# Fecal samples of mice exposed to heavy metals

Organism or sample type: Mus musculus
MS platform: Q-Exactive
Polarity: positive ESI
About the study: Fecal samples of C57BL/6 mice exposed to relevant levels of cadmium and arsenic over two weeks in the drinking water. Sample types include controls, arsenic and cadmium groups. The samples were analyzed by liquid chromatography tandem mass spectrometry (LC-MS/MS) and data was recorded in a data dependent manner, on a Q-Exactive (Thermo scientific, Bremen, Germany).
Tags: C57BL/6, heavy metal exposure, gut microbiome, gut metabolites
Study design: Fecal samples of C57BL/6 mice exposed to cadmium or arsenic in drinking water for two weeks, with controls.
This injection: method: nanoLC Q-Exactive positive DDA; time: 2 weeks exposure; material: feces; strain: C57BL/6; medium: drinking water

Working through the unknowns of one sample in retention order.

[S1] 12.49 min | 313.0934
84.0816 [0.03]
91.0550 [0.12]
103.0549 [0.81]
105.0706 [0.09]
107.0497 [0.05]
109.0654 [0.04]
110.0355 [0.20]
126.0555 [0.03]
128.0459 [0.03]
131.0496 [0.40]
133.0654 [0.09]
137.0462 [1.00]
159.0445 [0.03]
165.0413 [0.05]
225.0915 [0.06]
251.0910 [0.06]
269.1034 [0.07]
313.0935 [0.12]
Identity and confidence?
Ranked ion formulas (unconfirmed): C15H13N4O4+, score 0.72. The first would be C15H12N4O4 as [M+H]+. Under C15H13N4O4+: fragment formulas: 165.0413 C6H5N4O2+, 137.0462 C5H5N4O+, 133.0654 C9H9O+, 131.0496 C9H7O+, 110.0355 C4H4N3O+, 107.0497 C7H7O+, 105.0706 C8H9+, 103.0549 C8H7+, 91.0550 C7H7+.

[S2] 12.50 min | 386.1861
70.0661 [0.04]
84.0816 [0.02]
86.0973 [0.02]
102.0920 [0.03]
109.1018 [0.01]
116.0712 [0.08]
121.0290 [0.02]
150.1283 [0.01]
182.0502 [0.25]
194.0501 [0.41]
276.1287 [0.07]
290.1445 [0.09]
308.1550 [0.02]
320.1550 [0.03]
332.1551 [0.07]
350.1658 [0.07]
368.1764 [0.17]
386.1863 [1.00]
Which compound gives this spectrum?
Losses from the precursor: H2O to 368.1764, 2 H2O to 350.1658, 3 H2O to 332.1551. Fragments with one fitting formula: 116.0712 C5H10NO2+, 102.0920 C5H12NO+, 70.0661 C4H8N+.

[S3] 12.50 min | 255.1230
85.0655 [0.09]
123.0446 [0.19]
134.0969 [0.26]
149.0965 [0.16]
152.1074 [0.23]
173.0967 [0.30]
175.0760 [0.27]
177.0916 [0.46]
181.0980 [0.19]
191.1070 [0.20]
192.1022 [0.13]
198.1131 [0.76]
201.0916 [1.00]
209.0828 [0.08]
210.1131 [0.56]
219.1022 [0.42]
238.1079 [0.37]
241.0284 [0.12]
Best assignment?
Ion formula probably C13H19O5+. A better scan would help confirm this.
Peak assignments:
  85.0655 C5H9O+ (C8H10O4 lost)
  123.0446 C7H7O2+ (C6H12O3 lost)
  149.0965 C10H13O+ (C3H6O4 lost)
  173.0967 C12H13O+ (CH6O4 lost)
  175.0760 C11H11O2+ (C2H8O3 lost)
  177.0916 C11H13O2+ (C2H6O3 lost)
  191.1070 C12H15O2+ (CH2O2 + H2O lost)
  201.0916 C13H13O2+ (3 H2O lost)
  209.0828 C11H13O4+ (C2H6O lost)
  219.1022 C13H15O3+ (2 H2O lost)

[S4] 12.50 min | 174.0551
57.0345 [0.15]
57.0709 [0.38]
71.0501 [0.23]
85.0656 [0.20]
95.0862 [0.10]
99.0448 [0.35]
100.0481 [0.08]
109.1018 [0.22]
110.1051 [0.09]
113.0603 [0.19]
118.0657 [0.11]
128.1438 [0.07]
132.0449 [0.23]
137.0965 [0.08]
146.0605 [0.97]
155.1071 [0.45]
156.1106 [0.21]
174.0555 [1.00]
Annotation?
C10H8NO2+; most likely C10H7NO2 as [M+H]+. No structure assigned.

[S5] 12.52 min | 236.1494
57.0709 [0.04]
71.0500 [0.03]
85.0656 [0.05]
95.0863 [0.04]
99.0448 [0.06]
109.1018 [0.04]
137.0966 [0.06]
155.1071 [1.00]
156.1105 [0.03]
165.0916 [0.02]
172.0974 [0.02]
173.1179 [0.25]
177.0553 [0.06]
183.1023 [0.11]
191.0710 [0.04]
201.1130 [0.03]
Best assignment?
Ion formula probably C10H22NO5+.
Peak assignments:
  85.0656 C5H9O+ (C5H13NO4 lost)
  99.0448 C5H7O2+ (C5H15NO3 lost)
  109.1018 C8H13+ (C2H9NO5 lost)
  137.0966 C9H13O+ (CH9NO4 lost)
  155.1071 C9H15O2+ (CH7NO3 lost)
  173.1179 C9H17O3+ (CH5NO2 lost)
  183.1023 C10H15O3+ (2 H2O + NH3 lost)

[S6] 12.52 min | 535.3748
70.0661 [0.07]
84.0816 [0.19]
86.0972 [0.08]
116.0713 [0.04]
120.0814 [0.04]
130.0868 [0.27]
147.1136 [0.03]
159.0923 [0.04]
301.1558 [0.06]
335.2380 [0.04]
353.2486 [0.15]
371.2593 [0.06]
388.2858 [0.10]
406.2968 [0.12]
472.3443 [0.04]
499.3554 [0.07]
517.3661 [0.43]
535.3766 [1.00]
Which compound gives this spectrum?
C30H51N2O6+; most likely C30H50N2O6 as [M+H]+. No structure assigned. Likely class: Steroids and steroid derivatives.
Peak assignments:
  70.0661 C4H8N+
  84.0816 C5H10N+
  86.0972 C5H12N+
  116.0713 C5H10NO2+
  120.0814 C8H10N+
  130.0868 C6H12NO2+
  147.1136 C6H15N2O2+
  159.0923 C10H11N2+
  371.2593 C24H35O3+ (C6H16N2O3 lost)
  388.2858 C24H38NO3+ (C6H13NO3 lost)
  406.2968 C24H40NO4+ (C6H11NO2 lost)
  472.3443 C29H46NO4+ (CH5NO2 lost)
  499.3554 C30H47N2O4+ (2 H2O lost)
  517.3661 C30H49N2O5+ (H2O lost)
  535.3766 C30H51N2O6+ (precursor)

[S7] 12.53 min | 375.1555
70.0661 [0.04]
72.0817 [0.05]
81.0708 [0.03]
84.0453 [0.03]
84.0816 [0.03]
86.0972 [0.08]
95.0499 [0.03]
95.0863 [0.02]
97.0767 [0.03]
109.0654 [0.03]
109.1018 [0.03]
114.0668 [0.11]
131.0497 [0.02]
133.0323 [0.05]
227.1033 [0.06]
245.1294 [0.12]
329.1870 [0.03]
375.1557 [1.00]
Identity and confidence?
Fragments with one fitting formula: 114.0668 C4H8N3O+, 109.1018 C8H13+, 109.0654 C7H9O+, 97.0767 C5H9N2+, 95.0863 C7H11+, 95.0499 C6H7O+, 86.0972 C5H12N+, 84.0816 C5H10N+, 84.0453 C4H6NO+, 81.0708 C6H9+, 72.0817 C4H10N+, 70.0661 C4H8N+.

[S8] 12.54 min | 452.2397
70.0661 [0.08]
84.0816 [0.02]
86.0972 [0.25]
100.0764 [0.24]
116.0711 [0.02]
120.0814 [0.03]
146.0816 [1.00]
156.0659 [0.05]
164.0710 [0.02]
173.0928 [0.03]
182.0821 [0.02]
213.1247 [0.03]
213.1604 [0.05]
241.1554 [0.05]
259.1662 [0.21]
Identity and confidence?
C22H34N3O7+; most likely C22H33N3O7 as [M+H]+. No structure assigned. Likely class: Carboxylic acids and derivatives.
Peak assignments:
  70.0661 C4H8N+
  86.0972 C5H12N+
  100.0764 C5H10NO+
  146.0816 C6H12NO3+
  156.0659 C7H10NO3+
  213.1604 C11H21N2O2+
  241.1554 C12H21N2O3+
  259.1662 C12H23N2O4+ (C10H11NO3 lost)

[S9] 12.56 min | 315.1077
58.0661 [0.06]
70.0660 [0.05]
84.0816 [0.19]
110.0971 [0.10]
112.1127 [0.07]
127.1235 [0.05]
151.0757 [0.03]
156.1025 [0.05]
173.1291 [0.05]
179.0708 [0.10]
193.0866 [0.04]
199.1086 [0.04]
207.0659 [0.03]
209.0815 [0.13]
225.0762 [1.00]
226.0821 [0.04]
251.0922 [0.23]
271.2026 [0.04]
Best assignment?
Losses from the precursor: CH2O2 + H2O to 251.0922. Fragments with one fitting formula: 156.1025 C8H14NO2+, 112.1127 C7H14N+, 110.0971 C7H12N+, 84.0816 C5H10N+, 70.0660 C4H8N+.

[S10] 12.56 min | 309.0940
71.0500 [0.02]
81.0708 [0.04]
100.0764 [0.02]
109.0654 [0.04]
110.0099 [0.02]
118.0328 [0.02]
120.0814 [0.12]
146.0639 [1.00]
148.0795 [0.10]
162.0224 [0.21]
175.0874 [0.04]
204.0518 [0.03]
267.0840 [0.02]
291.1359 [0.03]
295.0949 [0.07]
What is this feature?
Ranked ion formulas (unconfirmed): C11H21N2O4S2+, score 0.82. The first would be C11H20N2O4S2 as [M+H]+. Under C11H21N2O4S2+: fragment formulas: 175.0874 C10H11N2O+, 162.0224 C5H8NO3S+, 148.0795 C6H14NOS+, 146.0639 C6H12NOS+, 120.0814 C8H10N+, 81.0708 C6H9+.

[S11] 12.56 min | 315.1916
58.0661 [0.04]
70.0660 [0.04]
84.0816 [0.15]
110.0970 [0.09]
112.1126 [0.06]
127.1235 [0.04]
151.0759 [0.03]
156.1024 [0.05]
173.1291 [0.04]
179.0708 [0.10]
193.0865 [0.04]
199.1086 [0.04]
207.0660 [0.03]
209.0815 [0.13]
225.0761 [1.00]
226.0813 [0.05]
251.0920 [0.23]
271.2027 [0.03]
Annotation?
Fragments with one fitting formula: 112.1126 C7H14N+, 110.0970 C7H12N+, 84.0816 C5H10N+.

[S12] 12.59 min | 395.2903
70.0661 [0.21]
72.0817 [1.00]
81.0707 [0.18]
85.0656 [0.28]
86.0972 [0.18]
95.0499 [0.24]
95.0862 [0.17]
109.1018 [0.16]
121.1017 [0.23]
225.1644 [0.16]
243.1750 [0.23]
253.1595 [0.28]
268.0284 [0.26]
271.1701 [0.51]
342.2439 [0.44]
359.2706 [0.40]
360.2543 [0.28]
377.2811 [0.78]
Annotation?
C22H39N2O4+; most likely C22H38N2O4 as [M+H]+. No structure assigned. A better scan would help confirm this.
Peak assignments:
  70.0661 C4H8N+
  72.0817 C4H10N+
  81.0707 C6H9+
  85.0656 C5H9O+
  86.0972 C5H12N+
  95.0499 C6H7O+
  95.0862 C7H11+
  109.1018 C8H13+
  121.1017 C9H13+
  342.2439 C22H32NO2+ (2 H2O + NH3 lost)
  359.2706 C22H35N2O2+ (2 H2O lost)
  360.2543 C22H34NO3+ (H2O + NH3 lost)
  377.2811 C22H37N2O3+ (H2O lost)

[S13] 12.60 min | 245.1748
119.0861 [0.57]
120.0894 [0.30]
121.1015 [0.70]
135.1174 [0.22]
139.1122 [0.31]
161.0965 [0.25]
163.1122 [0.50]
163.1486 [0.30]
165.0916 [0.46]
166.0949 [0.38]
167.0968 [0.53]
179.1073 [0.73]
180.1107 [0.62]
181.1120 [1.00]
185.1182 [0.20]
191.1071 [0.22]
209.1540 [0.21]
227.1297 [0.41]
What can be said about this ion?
Losses from the precursor: 2 H2O to 209.1540. Fragments with one fitting formula: 139.1122 C9H15O+.

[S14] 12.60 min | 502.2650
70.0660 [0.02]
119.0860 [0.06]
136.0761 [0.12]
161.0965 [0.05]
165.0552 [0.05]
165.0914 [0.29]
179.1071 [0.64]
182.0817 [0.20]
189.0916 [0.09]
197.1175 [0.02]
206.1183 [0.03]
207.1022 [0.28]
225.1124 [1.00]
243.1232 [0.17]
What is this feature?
Ion formula probably C24H40NO10+. Another ion of the same compound would help confirm this.
Peak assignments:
  119.0860 C9H11+
  136.0761 C8H10NO+
  161.0965 C11H13O+
  165.0552 C9H9O3+
  165.0914 C10H13O2+
  179.1071 C11H15O2+
  182.0817 C9H12NO3+
  189.0916 C12H13O2+
  207.1022 C12H15O3+
  225.1124 C12H17O4+
  243.1232 C12H19O5+

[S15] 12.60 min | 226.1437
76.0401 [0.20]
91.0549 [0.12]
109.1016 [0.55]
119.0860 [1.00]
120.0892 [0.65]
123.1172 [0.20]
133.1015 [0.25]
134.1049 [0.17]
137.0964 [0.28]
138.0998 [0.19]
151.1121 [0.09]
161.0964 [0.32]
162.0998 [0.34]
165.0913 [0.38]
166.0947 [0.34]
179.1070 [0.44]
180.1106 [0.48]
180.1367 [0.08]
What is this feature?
C12H20NO3+; most likely C12H19NO3 as [M+H]+. No structure assigned.
Peak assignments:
  76.0401 C2H6NO2+ (C10H14O lost)
  91.0549 C7H7+ (C5H13NO3 lost)
  109.1016 C8H13+ (C4H7NO3 lost)
  119.0860 C9H11+ (C3H9NO3 lost)
  123.1172 C9H15+ (C3H5NO3 lost)
  133.1015 C10H13+ (C2H7NO3 lost)
  137.0964 C9H13O+ (C3H7NO2 lost)
  151.1121 C10H15O+ (C2H5NO2 lost)
  161.0964 C11H13O+ (CH7NO2 lost)
  165.0913 C10H13O2+ (C2H7NO lost)
  179.1070 C11H15O2+ (CH5NO lost)

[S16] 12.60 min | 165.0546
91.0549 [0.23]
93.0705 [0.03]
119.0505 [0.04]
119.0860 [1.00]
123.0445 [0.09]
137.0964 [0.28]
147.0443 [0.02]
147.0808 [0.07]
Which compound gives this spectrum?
Ion formula probably C9H9O3+. Much of the strong signal is not assigned to this ion.

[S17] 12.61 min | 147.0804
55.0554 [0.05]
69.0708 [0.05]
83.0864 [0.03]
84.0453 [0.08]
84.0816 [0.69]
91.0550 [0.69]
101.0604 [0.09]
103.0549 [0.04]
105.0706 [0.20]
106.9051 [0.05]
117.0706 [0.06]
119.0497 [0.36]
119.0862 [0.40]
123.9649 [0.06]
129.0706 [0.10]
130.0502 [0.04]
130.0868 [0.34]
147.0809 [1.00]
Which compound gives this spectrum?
Losses from the precursor: H2O to 129.0706, CO to 119.0862, C2H4 to 119.0497, C2H2O to 105.0706. Fragments with one fitting formula: 129.0706 C10H9+, 119.0862 C9H11+, 117.0706 C9H9+, 105.0706 C8H9+, 103.0549 C8H7+, 91.0550 C7H7+, 84.0816 C5H10N+, 69.0708 C5H9+.

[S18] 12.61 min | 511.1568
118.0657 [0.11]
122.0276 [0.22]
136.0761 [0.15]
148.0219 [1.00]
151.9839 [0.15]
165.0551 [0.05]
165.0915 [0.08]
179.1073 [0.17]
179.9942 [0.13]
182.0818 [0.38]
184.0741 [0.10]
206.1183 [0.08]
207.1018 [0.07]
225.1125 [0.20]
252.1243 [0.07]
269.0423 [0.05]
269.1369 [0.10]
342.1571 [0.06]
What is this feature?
Fragments with one fitting formula: 136.0761 C8H10NO+, 118.0657 C8H8N+.

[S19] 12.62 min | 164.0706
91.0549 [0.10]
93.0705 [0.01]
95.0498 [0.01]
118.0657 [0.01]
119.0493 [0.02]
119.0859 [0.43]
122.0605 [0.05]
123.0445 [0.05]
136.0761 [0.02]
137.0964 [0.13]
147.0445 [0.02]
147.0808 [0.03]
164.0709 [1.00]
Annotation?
Ion formula probably C9H10NO2+. Another ion of the same compound would help confirm this.

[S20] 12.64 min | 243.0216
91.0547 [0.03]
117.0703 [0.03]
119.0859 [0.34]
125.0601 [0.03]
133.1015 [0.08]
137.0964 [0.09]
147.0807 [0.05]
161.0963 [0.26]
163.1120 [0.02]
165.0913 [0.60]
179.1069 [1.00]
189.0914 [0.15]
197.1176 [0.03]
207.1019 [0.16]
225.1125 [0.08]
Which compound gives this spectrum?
No confident match or formula.

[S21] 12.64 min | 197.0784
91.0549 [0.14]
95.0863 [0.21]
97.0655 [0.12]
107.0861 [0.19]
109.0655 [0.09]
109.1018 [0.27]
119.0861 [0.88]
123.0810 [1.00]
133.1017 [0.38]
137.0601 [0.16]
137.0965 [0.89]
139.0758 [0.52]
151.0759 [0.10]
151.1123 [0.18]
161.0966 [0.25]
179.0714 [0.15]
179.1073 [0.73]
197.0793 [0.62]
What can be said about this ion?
C8H14NaO4+; most likely C8H14O4 as [M+Na]+. No structure assigned.

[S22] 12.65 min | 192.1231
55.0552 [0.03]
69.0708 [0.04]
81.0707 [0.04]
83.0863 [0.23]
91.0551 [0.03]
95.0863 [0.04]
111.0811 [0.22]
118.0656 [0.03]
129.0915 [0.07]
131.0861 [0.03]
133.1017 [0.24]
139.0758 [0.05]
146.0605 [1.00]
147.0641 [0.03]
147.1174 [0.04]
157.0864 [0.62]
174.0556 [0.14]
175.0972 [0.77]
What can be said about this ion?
The ion is C8H18NO4+.
Peak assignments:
  83.0863 C6H11+ (C2H7NO4 lost)
  111.0811 C7H11O+ (CH7NO3 lost)
  129.0915 C7H13O2+ (CH5NO2 lost)
  139.0758 C8H11O2+ (2 H2O + NH3 lost)
  157.0864 C8H13O3+ (H2O + NH3 lost)
  175.0972 C8H15O4+ (NH3 lost)

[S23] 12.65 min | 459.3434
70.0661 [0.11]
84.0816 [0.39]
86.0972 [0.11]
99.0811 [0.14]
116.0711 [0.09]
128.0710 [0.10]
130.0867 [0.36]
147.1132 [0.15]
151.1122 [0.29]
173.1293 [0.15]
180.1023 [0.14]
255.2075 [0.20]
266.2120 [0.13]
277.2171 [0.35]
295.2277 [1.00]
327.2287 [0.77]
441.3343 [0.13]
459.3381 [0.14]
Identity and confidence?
Ion formula probably C24H47N2O6+. The call may need more than this one scan.
Peak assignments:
  70.0661 C4H8N+
  84.0816 C5H10N+
  86.0972 C5H12N+
  99.0811 C6H11O+
  116.0711 C5H10NO2+
  128.0710 C6H10NO2+
  130.0867 C6H12NO2+
  147.1132 C6H15N2O2+
  151.1122 C10H15O+
  173.1293 C8H17N2O2+
  180.1023 C10H14NO2+
  255.2075 C14H27N2O2+
  266.2120 C16H28NO2+ (C8H19NO4 lost)
  295.2277 C18H31O3+ (C6H16N2O3 lost)
  327.2287 C17H31N2O4+ (C7H16O2 lost)
  441.3343 C24H45N2O5+ (H2O lost)

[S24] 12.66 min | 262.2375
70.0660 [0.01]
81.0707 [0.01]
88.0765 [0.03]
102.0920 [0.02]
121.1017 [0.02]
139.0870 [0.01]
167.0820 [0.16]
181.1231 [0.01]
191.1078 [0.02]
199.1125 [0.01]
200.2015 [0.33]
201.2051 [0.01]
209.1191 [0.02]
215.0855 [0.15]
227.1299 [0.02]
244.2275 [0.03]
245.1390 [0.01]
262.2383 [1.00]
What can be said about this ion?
Tentatively 2-[2-(2-hydroxyethoxy)ethyl-octylamino]ethanol, CCCCCCCCN(CCO)CCOCCO or a related isomer (C14H31NO3, [M+H]+).
Ranked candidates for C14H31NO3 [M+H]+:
  2-[2-(2-hydroxyethoxy)ethyl-octylamino]ethanol, CCCCCCCCN(CCO)CCOCCO 0.31
  not listed 0.69
Peak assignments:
  88.0765 C4H10NO+ (C10H22O2 lost)
  102.0920 C5H12NO+ (C9H20O2 lost)
  121.1017 C9H13+ (C5H19NO3 lost)
  200.2015 C12H26NO+ (C2H6O2 lost)
  244.2275 C14H30NO2+ (H2O lost)
  262.2383 C14H32NO3+ (precursor)

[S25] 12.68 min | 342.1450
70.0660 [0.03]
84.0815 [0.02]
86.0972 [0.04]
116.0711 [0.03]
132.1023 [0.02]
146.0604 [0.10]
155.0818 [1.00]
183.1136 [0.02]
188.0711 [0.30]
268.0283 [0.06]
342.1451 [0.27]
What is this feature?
Ion formula probably C18H20N3O4+.
Peak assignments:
  86.0972 C5H12N+
  146.0604 C9H8NO+ (C9H12N2O3 lost)
  155.0818 C7H11N2O2+ (C11H9NO2 lost)
  188.0711 C11H10NO2+ (C7H10N2O2 lost)
  342.1451 C18H20N3O4+ (precursor)
